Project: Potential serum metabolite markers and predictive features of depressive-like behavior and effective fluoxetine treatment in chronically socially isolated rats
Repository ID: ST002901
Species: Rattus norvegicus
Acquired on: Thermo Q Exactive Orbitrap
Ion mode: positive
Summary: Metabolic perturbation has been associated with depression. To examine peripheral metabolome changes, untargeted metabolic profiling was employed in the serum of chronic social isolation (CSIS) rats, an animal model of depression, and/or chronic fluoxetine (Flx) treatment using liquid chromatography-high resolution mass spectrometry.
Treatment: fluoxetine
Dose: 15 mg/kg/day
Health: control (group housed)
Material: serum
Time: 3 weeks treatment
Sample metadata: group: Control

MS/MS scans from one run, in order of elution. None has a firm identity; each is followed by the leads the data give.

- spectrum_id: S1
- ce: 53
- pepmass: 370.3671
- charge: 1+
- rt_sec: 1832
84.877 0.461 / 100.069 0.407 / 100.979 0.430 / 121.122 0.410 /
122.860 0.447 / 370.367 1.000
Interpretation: Best ion formula, uncertain: C23H48NO2+. A better scan would help confirm this. Some main peaks are unassigned, so the spectrum may be mixed.

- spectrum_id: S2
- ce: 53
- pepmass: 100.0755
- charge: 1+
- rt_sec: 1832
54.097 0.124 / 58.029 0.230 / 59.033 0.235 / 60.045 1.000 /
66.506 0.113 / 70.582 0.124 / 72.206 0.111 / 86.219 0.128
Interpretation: Composition C5H10NO+; not identified further. Confidence 1.00.
Peak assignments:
m/z 60.045 C2H6NO+ (C3H4 lost)
m/z 58.029 C2H4NO+ (C3H6 lost)

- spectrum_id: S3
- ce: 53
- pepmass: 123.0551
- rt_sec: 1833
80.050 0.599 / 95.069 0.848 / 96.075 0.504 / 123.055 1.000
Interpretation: Best ion formula, uncertain: C6H7N2O+. The spectrum may be mixed.

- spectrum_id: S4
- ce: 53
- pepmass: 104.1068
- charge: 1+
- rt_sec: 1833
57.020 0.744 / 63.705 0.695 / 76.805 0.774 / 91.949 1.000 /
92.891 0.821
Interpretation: Best ion formula, uncertain: C5H14NO+. Some main peaks are unassigned, so the spectrum may be mixed.

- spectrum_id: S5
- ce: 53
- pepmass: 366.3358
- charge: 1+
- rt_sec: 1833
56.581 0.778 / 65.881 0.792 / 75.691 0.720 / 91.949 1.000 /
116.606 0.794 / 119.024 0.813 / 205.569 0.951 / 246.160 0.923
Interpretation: Best ion formula, uncertain: C23H44NO2+. A better scan would help confirm this. Some main peaks are unassigned, so the spectrum may be mixed.

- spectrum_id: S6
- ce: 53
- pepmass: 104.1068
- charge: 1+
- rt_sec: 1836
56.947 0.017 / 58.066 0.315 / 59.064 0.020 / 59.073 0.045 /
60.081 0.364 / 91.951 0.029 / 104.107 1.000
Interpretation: [M]+ of C5H14NO; a weak lead is Choline, C[N+](C)(C)CCO or something close to it. Likely class: Organonitrogen compounds. Confidence 0.61.
Chance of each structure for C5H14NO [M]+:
Choline, C[N+](C)(C)CCO, p=0.46
something else, p=0.54
Peak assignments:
m/z 104.107 precursor
m/z 60.081 C3H10N+ (C2H4O lost)
m/z 58.066 C3H8N+ (C2H6O lost)

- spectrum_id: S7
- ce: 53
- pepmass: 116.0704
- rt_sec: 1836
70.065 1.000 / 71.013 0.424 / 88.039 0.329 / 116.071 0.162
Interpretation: [M+H]+ of C5H9NO2; best candidate, uncertain: Proline, O=C(O)C1CCCN1. Likely class: Carboxylic acids and derivatives. Confidence 0.59.
Chance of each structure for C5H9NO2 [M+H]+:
Proline, O=C(O)C1CCCN1, p=0.59
something else, p=0.41
Peak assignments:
m/z 116.071 precursor
m/z 88.039 C3H6NO2+ (C2H4 lost)
m/z 71.013 C3H3O2+ (C2H7N lost)
m/z 70.065 C4H8N+ (CH2O2 lost)

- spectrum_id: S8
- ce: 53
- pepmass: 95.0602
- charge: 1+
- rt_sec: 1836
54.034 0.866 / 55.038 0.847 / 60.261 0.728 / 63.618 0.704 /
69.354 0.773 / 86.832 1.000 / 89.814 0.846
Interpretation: Composition C5H7N2+; not identified further. Some main peaks are unassigned, so the spectrum may be mixed.

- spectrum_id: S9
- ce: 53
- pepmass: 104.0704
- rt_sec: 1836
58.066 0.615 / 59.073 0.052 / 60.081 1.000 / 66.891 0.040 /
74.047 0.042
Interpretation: Ion C4H10NO2+, likely [M+H]+ of C4H9NO2; structure open. Confidence 0.74. The spectrum may be mixed.
Peak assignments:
m/z 60.081 C3H10N+ (CO2 lost)
m/z 58.066 C3H8N+ (CH2O2 lost)

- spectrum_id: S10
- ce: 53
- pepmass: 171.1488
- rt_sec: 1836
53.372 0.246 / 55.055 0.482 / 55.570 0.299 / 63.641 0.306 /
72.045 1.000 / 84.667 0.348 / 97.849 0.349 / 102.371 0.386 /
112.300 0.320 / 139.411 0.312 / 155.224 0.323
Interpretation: Composition C9H19N2O+; not identified further. A better scan would help confirm this. Some main peaks are unassigned, so the spectrum may be mixed.

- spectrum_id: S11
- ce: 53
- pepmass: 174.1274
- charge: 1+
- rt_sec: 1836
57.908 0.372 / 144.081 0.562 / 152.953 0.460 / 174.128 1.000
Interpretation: Composition C12H16N+; not identified further.

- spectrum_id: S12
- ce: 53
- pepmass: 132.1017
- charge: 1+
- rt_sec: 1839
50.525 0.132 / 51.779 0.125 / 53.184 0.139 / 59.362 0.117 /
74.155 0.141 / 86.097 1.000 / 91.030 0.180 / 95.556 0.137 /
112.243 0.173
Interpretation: Composition C6H14NO2+; not identified further. A better scan would help confirm this. Some main peaks are unassigned, so the spectrum may be mixed.

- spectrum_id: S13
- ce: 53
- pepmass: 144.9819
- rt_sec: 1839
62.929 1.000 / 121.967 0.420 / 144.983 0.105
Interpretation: Reads as inorganic or metal-containing ion. Confidence 0.80.

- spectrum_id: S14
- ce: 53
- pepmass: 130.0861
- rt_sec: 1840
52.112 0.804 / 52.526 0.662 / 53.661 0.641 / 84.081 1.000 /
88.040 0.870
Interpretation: Composition C6H12NO2+; not identified further. A better scan would help confirm this.

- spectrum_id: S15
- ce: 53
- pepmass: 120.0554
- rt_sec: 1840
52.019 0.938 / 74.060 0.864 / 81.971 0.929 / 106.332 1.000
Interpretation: Best ion formula, uncertain: C6H6N3+. Some main peaks are unassigned, so the spectrum may be mixed.

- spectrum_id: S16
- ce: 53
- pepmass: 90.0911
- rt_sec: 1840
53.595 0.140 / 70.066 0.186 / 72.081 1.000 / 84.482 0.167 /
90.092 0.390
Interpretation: [M+H]+ of C4H11NO; a weak lead is Dimethylethanolamine, CN(C)CCO or something close to it. Likely class: Organonitrogen compounds. Confidence 0.52. The spectrum may be mixed.
Chance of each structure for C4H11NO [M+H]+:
Dimethylethanolamine, CN(C)CCO, p=0.45
something else, p=0.55
Peak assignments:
m/z 90.092 precursor
m/z 72.081 C4H10N+ (H2O lost)

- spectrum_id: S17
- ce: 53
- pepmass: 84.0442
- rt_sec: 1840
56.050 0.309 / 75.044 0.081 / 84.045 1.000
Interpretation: Ion C4H6NO+, likely [M+H]+ of C4H5NO; structure open. A better scan would help confirm this. Confidence 0.79. The spectrum may be mixed.
Peak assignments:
m/z 84.045 precursor
m/z 56.050 C3H6N+ (CO lost)

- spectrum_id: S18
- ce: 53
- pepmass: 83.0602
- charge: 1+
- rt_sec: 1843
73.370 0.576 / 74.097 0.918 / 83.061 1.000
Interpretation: Composition C4H7N2+; not identified further. A better scan would help confirm this. Some main peaks are unassigned, so the spectrum may be mixed.

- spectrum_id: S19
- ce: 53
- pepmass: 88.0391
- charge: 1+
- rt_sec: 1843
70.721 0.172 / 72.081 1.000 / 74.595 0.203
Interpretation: Best ion formula, uncertain: C3H6NO2+. A better scan would help confirm this. Some main peaks are unassigned, so the spectrum may be mixed.

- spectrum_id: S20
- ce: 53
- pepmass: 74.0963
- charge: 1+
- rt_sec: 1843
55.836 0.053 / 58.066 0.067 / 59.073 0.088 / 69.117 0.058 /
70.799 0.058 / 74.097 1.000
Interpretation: Composition C4H12N+; not identified further.

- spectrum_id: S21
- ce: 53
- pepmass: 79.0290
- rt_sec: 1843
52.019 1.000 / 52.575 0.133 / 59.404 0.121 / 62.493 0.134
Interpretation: Ion C4H3N2+, likely [M+H]+ of C4H2N2; structure open. A better scan would help confirm this. Confidence 0.78.
Peak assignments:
m/z 52.019 C3H2N+ (HCN lost)

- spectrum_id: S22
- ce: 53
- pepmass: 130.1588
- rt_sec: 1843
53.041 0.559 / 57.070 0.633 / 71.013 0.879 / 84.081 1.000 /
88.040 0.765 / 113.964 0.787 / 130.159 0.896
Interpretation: Best ion formula, uncertain: C8H20N+. A better scan would help confirm this. Some main peaks are unassigned, so the spectrum may be mixed. The spectrum may be mixed.
